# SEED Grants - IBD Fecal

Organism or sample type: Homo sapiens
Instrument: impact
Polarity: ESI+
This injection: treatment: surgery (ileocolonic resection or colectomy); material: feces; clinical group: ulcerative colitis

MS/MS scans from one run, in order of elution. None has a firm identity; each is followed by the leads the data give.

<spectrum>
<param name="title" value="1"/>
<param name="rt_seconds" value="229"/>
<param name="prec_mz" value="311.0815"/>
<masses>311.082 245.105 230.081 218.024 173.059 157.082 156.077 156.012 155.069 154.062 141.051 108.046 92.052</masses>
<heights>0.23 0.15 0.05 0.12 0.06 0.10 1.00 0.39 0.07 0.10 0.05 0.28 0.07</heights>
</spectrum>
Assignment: [M+H]+ of C12H14N4O4S, probably Sulfadimethoxine, COc1cc(NS(=O)(=O)c2ccc(N)cc2)nc(OC)n1. Likely class: Benzene and substituted derivatives. (p = 0.79).
Assigned peaks: 311.082: C12H15N4O4S+ precursor; 245.105: C12H13N4O2+ (loss of H2O2S); 218.024: C6H8N3O4S+ from *S(=O)(=O)Nc1cc(OC)nc(OC)n1; 156.077: C6H10N3O2+ from *Nc1cc(OC)nc(OC)n1; 156.012: C6H6NO2S+ from *S(=O)(=O)c1ccc(N)cc1; 154.062: C6H8N3O2+ from *Nc1cc(OC)nc(OC)n1; 108.046: C6H6NO+
Chance of each structure for C12H14N4O4S [M+H]+: Sulfadimethoxine, COc1cc(NS(=O)(=O)c2ccc(N)cc2)nc(OC)n1, p=0.79; sulphamoprine, COc1cc(OC)nc(NS(=O)(=O)c2ccc(N)cc2)n1, p=0.09; Sulfadoxine, COc1ncnc(NS(=O)(=O)c2ccc(N)cc2)c1OC, p=0.05; not listed, p=0.07

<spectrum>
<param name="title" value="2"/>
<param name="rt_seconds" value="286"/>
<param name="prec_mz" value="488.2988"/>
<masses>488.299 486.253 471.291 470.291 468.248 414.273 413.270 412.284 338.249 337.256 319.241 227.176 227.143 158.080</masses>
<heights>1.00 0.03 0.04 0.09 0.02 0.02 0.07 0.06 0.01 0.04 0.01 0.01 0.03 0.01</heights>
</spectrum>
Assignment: Tentatively glycocholic acid, CC(CCC(=O)NCC(=O)O)C1CCC2C3C(O)CC4CC(O)CCC4(C)C3CC(O)C12C (C26H43NO6, [M+Na]+). Likely class: Steroids and steroid derivatives. (p = 0.57).
Assigned peaks: 488.299: C26H43NNaO6+ precursor; 470.291: C26H41NNaO5+ (loss of H2O); 338.249: C23H32NO+ (loss of C3H11NaO5); 158.080: C5H13NNaO3+
Chance of each structure for C26H43NO6 [M+Na]+: glycocholic acid, CC(CCC(=O)NCC(=O)O)C1CCC2C3C(O)CC4CC(O)CCC4(C)C3CC(O)C12C, p=0.57; CC(CCC(=O)NCC(=O)O)C1CCC2C3CC(O)C4CC(O)CCC4(C)C3CC(O)C12C, p=0.04; not listed, p=0.39

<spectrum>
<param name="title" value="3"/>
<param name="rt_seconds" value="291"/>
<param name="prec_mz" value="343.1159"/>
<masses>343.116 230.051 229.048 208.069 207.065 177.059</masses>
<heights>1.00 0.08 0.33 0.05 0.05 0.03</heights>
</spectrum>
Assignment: [M+Na]+ of C17H20O6; probably mycophenolic acid, COc1c(C)c2c(c(O)c1CC=C(C)CCC(=O)O)C(=O)OC2 or a near isomer. Likely class: Isocoumarans. (p = 0.88).
Assigned peaks: 343.116: C17H20NaO6+ precursor; 229.048: C11H10NaO4+ (loss of C6H10O2); 207.065: C11H11O4+ (loss of C6H9NaO2)
Chance of each structure for C17H20O6 [M+Na]+: mycophenolic acid, COc1c(C)c2c(c(O)c1CC=C(C)CCC(=O)O)C(=O)OC2, p=0.35; COc1c(C)c2c(c(O)c1CCC1(C)CCC(=O)O1)C(=O)OC2, p=0.14; COc1c(C)c2c(c(O)c1CC=C(C)CCC(=O)O)CC(=O)O2, p=0.07; CC(=CCc1c(O)c2c(c(C)c1CO)COC2=O)CCC(=O)O, p=0.06; COc1c(CC=C(C)CCC(=O)O)c(O)c(C)c2c1C(=O)OC2, p=0.04; not listed, p=0.34

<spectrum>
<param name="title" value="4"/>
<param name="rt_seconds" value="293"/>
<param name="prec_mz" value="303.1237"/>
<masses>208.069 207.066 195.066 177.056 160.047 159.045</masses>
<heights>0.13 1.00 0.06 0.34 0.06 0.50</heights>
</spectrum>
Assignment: [M+H-H2O]+ of C17H20O6, probably mycophenolic acid, COc1c(C)c2c(c(O)c1CC=C(C)CCC(=O)O)C(=O)OC2. Likely class: Isocoumarans. (p = 0.88).
Assigned peaks: 207.066: C11H11O4+ from *Cc1c(O)c2c(c(C)c1OC)COC2=O; 195.066: C10H11O4+ from *c1c(O)c2c(c(C)c1OC)COC2=O; 177.056: C10H9O3+ (loss of C7H10O2); 159.045: C10H7O2+ (loss of C7H12O3)
Chance of each structure for C17H20O6 [M+H-H2O]+: mycophenolic acid, COc1c(C)c2c(c(O)c1CC=C(C)CCC(=O)O)C(=O)OC2, p=0.88; COc1c(C)c2c(c(O)c1CC=C(C)CCC(=O)O)CC(=O)O2, p=0.03; not listed, p=0.09

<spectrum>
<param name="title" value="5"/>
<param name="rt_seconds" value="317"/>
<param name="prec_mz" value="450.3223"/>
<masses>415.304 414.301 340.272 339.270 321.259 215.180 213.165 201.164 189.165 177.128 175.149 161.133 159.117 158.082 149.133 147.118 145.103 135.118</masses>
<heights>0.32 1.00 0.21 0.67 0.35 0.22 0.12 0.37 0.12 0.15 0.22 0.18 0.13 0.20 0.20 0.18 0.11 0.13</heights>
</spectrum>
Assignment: [M+H]+ of C26H43NO5, probably Glycoursodeoxycholic acid, CC(CCC(=O)NCC(=O)O)C1CCC2C3C(O)CC4CC(O)CCC4(C)C3CCC12C. Likely class: Steroids and steroid derivatives. (p = 0.84).
Assigned peaks: 414.301: C26H40NO3+ (loss of 2 H2O); 339.270: C24H35O+ (loss of C2H9NO4); 321.259: C24H33+ (loss of C2H11NO5); 215.180: C16H23+; 213.165: C16H21+; 201.164: C15H21+; 189.165: C14H21+; 177.128: C12H17O+; 175.149: C13H19+; 161.133: C12H17+; 159.117: C12H15+; 158.082: C7H12NO3+ from *C(C)CCC(=O)NCC(=O)O; 149.133: C11H17+; 147.118: C11H15+; 145.103: C11H13+; 135.118: C10H15+
Chance of each structure for C26H43NO5 [M+H]+: Glycoursodeoxycholic acid, CC(CCC(=O)NCC(=O)O)C1CCC2C3C(O)CC4CC(O)CCC4(C)C3CCC12C, p=0.84; glycodeoxycholic acid, CC(CCC(=O)NCC(=O)O)C1CCC2C3CCC4CC(O)CCC4(C)C3CC(O)C12C, p=0.03; not listed, p=0.13

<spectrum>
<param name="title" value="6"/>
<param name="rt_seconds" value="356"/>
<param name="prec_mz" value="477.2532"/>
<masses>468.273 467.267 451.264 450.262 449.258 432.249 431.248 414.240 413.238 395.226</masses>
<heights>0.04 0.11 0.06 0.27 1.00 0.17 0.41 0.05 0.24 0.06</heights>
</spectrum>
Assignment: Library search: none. Formula candidates: C24H37N4O4S+ 0.19. Mass differences fit CO to 449.258, CH2O2 to 431.248, CH2O2 + H2O to 413.238.

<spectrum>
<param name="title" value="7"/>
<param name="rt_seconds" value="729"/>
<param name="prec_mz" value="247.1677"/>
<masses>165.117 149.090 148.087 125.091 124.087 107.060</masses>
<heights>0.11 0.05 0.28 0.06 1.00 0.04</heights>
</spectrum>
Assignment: Ion formula probably C12H19N6+. (p = 0.74).
Assigned peaks: 148.087: C8H10N3+ (loss of C4H9N3); 124.087: C6H10N3+ (loss of C6H9N3)

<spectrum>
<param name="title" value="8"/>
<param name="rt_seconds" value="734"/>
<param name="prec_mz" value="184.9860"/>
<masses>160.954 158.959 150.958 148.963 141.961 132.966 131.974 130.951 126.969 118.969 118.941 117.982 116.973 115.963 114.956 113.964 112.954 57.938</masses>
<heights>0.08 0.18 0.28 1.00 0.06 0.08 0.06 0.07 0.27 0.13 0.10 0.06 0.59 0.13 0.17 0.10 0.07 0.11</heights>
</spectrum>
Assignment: Reads as inorganic or metal-containing ion. (p = 0.80)

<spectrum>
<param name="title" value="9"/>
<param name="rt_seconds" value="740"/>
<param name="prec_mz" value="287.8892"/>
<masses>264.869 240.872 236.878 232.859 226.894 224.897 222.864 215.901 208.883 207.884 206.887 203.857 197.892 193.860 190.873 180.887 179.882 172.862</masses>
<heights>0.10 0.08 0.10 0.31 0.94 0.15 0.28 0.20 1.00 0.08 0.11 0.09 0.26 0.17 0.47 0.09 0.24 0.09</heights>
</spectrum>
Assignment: Reads as inorganic or metal-containing ion. (p = 0.80)

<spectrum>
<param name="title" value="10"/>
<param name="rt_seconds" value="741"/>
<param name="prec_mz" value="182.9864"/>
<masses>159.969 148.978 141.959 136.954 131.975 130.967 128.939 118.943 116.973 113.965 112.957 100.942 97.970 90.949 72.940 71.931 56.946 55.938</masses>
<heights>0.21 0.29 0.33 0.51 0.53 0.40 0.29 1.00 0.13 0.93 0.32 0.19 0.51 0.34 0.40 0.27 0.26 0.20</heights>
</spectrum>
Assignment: Reads as inorganic or metal-containing ion. (p = 0.80)
